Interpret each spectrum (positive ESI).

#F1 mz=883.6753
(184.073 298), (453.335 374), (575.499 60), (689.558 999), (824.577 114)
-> Composition C56H92NaO6+; not identified further. Another ion of the same compound would help confirm this. Retention 5.4 min.

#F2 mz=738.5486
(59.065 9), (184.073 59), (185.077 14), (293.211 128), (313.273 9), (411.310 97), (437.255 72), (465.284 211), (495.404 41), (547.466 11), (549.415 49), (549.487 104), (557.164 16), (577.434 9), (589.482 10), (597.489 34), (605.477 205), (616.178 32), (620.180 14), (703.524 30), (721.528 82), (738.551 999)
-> Losses from the precursor: NH3 to 721.528. Candidate ion formulas, none certain: C42H76NO9+, score 0.62. If right, neutral C42H75NO9, [M+H]+. Assuming C42H76NO9+: fragment formulas: 721.528 C42H73O9+, 605.477 C37H65O6+, 597.489 C39H65O4+, 589.482 C37H65O5+, 577.434 C31H61O9+, 549.487 C35H65O4+, 549.415 C33H57O6+, 495.404 C30H55O5+, 465.284 C26H41O7+, 437.255 C24H37O7+, 411.310 C24H43O5+, 313.273 C19H37O3+, 293.211 C18H29O3+. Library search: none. Retention 5.2 min.

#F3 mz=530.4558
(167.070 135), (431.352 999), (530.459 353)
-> Candidate ion formulas, none certain: C34H60NO3+, score 0.76. If right, neutral C34H59NO3, [M+H]+. Assuming C34H60NO3+: assigned ions: 431.352 C28H47O3+, 167.070 C9H11O3+. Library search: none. Retention 5.4 min.

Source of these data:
Source: Homo sapiens
Material: white subcutaneous adipose tissue
Method: QTOF positive mode
Title: Metabolomics Workbench ST000662 - GNPS - Lipidomics of hormone-sensitive lipase variants
Tags: Metabolomics Workbench, ST000662, MS analysis
MassIVE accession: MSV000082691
